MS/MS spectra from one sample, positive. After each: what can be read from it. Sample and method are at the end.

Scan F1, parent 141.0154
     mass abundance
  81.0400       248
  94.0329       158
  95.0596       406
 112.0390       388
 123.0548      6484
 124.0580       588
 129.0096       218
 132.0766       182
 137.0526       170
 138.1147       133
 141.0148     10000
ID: Not annotated. Elutes at 19 s.

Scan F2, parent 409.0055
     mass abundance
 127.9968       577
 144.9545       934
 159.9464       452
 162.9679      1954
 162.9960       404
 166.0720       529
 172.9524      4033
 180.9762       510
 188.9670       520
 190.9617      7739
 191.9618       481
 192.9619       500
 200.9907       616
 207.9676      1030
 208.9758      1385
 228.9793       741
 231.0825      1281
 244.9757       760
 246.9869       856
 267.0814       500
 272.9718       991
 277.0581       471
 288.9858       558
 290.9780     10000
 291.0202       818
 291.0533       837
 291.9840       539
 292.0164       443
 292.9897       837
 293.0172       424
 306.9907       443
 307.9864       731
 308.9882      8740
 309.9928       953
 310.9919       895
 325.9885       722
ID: Likely inorganic or metal-containing ion. Confidence 0.80. Elutes at 24 s.

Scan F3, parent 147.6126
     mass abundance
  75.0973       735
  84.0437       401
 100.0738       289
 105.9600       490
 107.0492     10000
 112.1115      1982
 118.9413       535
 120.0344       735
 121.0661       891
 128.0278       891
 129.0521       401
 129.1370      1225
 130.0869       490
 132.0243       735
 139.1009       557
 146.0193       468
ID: No annotation. Elutes at 34 s.

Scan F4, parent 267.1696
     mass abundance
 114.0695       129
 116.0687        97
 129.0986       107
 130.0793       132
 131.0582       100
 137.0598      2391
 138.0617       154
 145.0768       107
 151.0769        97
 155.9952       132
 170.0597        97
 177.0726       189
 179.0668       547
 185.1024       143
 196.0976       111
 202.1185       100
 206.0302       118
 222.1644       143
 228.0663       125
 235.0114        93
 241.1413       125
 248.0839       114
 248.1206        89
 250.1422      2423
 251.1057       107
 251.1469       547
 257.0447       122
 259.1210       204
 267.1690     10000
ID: Likely formula C14H22N2O3 ([M+H]+, ion C14H23N2O3+). This scan alone may not settle the call. Confidence 0.76. Elutes at 99 s.
Structure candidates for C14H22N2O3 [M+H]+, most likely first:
  COc1cc(CCC(=O)NCCCCN)ccc1O 0.11
  none of these 0.89
Peak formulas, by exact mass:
  137.0598 C8H9O2+
  250.1422 C14H20NO3+ (loss of NH3)
  267.1690 precursor

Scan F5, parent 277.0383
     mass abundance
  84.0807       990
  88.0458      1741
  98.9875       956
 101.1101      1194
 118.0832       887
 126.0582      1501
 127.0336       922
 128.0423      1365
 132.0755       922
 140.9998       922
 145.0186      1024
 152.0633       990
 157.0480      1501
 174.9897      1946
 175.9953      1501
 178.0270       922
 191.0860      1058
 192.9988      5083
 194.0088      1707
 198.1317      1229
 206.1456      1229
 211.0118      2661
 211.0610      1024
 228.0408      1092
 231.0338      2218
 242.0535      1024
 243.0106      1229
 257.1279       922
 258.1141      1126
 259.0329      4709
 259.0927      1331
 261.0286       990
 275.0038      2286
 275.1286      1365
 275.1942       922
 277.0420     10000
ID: Precursor loses CH2O2 to 231.0338. Elutes at 23 s.

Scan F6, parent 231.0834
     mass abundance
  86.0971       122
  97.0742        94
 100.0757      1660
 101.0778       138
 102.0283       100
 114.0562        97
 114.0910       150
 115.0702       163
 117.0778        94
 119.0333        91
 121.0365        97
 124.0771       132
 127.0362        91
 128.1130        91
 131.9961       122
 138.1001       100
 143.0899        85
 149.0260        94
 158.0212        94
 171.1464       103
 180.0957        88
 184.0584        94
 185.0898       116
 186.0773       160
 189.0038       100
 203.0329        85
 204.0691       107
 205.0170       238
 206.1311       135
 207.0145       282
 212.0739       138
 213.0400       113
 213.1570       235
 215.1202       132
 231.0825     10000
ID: Small ions: 100.0757 C5H10NO+. Elutes at 19 s.

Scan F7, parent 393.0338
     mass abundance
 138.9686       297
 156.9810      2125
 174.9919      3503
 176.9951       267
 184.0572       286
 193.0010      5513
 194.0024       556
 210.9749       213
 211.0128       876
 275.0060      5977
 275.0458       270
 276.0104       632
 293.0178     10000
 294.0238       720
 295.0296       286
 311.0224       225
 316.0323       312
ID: Tentative formulas, best first: C11H13N4O10S+ 0.40. Elutes at 26 s.

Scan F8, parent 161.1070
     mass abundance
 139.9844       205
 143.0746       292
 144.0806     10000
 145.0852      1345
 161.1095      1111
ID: Best ion formula, uncertain: C10H13N2+. The call may need more than this one scan. Confidence 0.60. Elutes at 101 s.
Structure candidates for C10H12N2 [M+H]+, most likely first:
  Tryptamine, NCCc1c[nH]c2ccccc12 0.11
  none of these 0.89
Peak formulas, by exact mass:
  144.0806 C10H10N+ (loss of NH3)

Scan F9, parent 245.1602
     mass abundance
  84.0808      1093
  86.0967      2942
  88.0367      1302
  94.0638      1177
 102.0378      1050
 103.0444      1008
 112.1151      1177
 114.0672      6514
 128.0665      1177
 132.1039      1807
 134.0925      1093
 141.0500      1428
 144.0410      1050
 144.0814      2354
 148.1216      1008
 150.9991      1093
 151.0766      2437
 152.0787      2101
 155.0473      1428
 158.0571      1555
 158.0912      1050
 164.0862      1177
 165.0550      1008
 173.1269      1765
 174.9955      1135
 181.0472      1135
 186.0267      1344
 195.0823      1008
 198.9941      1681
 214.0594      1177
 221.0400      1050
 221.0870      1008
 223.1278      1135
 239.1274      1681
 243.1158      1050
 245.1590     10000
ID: Ion formula C10H21N4O3+; adduct and structure open. This scan alone may not settle the call. Elutes at 100 s.

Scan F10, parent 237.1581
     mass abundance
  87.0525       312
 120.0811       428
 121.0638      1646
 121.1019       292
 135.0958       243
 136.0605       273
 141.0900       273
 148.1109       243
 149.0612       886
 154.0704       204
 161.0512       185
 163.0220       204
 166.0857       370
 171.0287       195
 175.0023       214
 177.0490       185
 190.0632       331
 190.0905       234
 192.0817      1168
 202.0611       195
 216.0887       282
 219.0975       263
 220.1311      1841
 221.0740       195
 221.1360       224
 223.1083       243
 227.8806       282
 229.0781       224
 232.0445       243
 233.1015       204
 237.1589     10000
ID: Ion formula C13H21N2O2+; adduct and structure open. This scan alone may not settle the call. Elutes at 91 s.

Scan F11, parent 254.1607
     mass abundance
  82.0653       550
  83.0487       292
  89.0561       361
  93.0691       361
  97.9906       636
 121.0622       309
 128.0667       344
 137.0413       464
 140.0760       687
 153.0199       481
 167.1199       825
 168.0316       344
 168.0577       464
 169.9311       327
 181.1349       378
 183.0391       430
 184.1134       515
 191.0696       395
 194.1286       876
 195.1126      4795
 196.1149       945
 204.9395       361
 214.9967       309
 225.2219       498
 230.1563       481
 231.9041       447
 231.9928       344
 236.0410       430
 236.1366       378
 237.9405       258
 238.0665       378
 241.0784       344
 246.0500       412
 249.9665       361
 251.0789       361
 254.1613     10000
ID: Likely formula C11H19N5O2 ([M+H]+, ion C11H20N5O2+). Confidence 0.75. Elutes at 46 s.
Structure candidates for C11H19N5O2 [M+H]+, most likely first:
  Verpacamide A, NC(N)=NCCCC1NC(=O)C2CCCN2C1=O 0.38
  none of these 0.62
Peak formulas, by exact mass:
  82.0653 C5H8N+
  83.0487 C5H7O+
  93.0691 C7H9+
  194.1286 C10H16N3O+ (loss of CH4N2O)
  195.1126 C10H15N2O2+ (loss of CH5N3)
  254.1613 precursor

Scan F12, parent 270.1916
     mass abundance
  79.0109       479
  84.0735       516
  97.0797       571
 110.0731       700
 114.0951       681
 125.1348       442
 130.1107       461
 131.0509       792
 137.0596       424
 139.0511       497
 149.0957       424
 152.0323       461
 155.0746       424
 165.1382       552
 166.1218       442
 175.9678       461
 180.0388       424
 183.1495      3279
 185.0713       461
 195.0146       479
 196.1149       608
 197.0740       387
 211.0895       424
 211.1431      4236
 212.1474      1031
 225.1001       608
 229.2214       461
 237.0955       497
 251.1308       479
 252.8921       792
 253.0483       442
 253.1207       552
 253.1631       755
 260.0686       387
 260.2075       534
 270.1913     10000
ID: Best ion formula, uncertain: C12H24N5O2+. Elutes at 96 s.

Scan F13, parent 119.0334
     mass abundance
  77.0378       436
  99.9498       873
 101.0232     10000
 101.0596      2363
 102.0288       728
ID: Precursor loses H2O to 101.0232. Small ions: 101.0232 C4H5O3+. Tentative formulas, best first: C4H7O4+ 0.82. If right, neutral C4H6O4, [M+H]+. Elutes at 28 s.

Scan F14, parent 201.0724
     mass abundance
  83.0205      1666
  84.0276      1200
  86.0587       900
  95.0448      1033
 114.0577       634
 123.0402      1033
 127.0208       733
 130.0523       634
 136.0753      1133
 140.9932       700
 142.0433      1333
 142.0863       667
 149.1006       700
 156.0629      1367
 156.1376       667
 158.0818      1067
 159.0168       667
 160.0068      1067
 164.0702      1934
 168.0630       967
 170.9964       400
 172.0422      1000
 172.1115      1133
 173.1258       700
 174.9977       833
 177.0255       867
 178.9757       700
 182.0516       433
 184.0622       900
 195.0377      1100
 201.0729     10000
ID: Small ions: 136.0753 C8H10NO+. Elutes at 23 s.

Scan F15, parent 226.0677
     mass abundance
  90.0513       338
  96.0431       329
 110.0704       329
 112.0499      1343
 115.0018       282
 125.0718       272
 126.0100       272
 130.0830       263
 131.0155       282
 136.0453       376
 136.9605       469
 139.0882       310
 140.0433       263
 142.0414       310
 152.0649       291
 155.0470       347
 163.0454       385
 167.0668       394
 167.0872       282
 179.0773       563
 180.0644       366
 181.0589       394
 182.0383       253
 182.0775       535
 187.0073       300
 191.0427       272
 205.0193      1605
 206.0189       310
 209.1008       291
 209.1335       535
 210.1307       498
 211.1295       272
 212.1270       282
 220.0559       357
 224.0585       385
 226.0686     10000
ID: Best ion formula, uncertain: C8H13NNaO5+. This ion alone may not settle the call. Elutes at 20 s.

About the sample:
Source: Mus musculus
Mass spectrometer: Bruker impact HD (Q-TOF)
Time: embryonic day 17.5
Material: feces
Dataset: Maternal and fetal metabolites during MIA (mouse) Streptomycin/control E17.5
Tags: microbiome, fetomaternal, pregnancy, antibiotics
Accession: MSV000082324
